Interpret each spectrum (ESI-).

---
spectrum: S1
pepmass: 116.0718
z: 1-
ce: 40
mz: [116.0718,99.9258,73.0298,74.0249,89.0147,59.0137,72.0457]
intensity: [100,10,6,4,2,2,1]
annotation: ["precursor",null,"C3H5O2- (C2H5N lost)","C2H4NO2- (C3H6 lost)",null,"C2H3O2- (C3H7N lost)","C3H6NO- (C2H4O lost)"]
-> Composition C5H10NO2-; not identified further. Eluted at 0.6 min.

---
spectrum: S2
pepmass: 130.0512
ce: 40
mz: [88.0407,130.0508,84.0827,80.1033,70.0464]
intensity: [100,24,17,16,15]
annotation: ["C3H6NO2- (C2H2O lost)","precursor",null,null,null]
-> Best ion formula, uncertain: C5H8NO3-. The spectrum may be mixed. Eluted at 0.8 min.

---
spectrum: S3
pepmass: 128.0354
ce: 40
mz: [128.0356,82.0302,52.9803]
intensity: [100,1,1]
annotation: ["precursor","C4H4NO- (CH2O2 lost)",null]
-> Composition C5H6NO3-; not identified further. This scan alone may not settle the call. Eluted at 1.3 min.

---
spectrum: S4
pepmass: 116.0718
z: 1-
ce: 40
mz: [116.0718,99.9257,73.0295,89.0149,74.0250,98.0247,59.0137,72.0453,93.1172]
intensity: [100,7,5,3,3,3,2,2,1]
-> Composition C5H10NO2-; not identified further. Eluted at 1.3 min.

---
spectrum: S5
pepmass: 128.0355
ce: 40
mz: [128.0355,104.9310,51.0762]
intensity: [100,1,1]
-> Composition C5H6NO3-; not identified further. This scan alone may not settle the call. Eluted at 2.1 min.

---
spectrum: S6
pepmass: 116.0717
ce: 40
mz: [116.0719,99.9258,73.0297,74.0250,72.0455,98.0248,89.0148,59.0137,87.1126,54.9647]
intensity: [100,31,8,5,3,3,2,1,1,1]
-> Composition C5H10NO2-; not identified further. Eluted at 3.4 min.

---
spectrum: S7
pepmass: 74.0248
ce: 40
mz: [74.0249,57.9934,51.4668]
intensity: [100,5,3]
annotation: ["precursor","CNO2- (CH4 lost)",null]
-> Composition C2H4NO2-; not identified further. Possibly formed in the source. Eluted at 3.5 min.

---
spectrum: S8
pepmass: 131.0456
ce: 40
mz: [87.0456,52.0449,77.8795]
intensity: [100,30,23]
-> Best ion formula, uncertain: C4H7N2O3-. Eluted at 3.6 min.

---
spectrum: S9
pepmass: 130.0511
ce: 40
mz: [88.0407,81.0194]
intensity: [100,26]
annotation: ["C3H6NO2- (C2H2O lost)",null]
-> Composition C5H8NO3-; not identified further. This scan alone may not settle the call. The spectrum may be mixed. Eluted at 3.7 min.

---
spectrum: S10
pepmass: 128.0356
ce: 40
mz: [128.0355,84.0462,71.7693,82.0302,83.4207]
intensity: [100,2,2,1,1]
annotation: ["precursor","C4H6NO- (CO2 lost)",null,"C4H4NO- (CH2O2 lost)",null]
-> Composition C5H6NO3-; not identified further. This scan alone may not settle the call. Eluted at 4.2 min.

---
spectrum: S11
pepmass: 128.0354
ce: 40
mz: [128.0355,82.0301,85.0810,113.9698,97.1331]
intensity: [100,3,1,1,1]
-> Best ion formula, uncertain: C5H6NO3-. Eluted at 4.5 min.

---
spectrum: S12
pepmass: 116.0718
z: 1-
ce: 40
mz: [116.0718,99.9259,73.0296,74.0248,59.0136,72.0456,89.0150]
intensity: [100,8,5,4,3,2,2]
annotation: ["precursor",null,"C3H5O2- (C2H5N lost)","C2H4NO2- (C3H6 lost)","C2H3O2- (C3H7N lost)","C3H6NO- (C2H4O lost)",null]
-> Composition C5H10NO2-; not identified further. Class: Carboxylic acids and derivatives. Eluted at 5.1 min.

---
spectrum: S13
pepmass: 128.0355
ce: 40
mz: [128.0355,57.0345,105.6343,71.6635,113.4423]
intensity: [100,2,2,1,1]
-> Composition C5H6NO3-; not identified further. This scan alone may not settle the call. Eluted at 5.5 min.

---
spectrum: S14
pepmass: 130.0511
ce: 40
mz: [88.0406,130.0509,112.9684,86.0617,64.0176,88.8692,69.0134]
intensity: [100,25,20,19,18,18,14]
annotation: ["C3H6NO2- (C2H2O lost)","precursor",null,"C4H8NO- (CO2 lost)",null,null,null]
-> Best ion formula, uncertain: C5H8NO3-. The spectrum may be mixed. Eluted at 5.6 min.

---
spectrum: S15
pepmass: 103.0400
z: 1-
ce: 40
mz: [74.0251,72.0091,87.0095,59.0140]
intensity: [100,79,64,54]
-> Likely formula C4H8O3 ([M-H]-, ion C4H7O3-). Eluted at 6.5 min.

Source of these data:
Organism or sample type: Mus musculus
Mass spectrometer: Thermo Q Exactive Orbitrap
Study design: Tests whether myeloid arginase-1 activity drives arginine depletion in the pancreatic tumor microenvironment. Orthotopic pancreatic tumors were grown in myeloid Arg1 knockout mice versus floxed controls, or in mice given the arginase inhibitor CB-1158 versus vehicle. Amino acids in tumor interstitial fluid were measured.
Sample: treatment: arginase inhibitor CB-1158; dose: 100 mg/kg; material: tumor interstitial fluid (pancreatic ductal adenocarcinoma); time: 2 hours after treatment; chromatography: HILIC; XBridge Amide (100 x 4.6mm,3.5um)
Project: HPLC-MS-MS analysis amino acid levels in PDAC IF samples upon arginase inhibition
Repository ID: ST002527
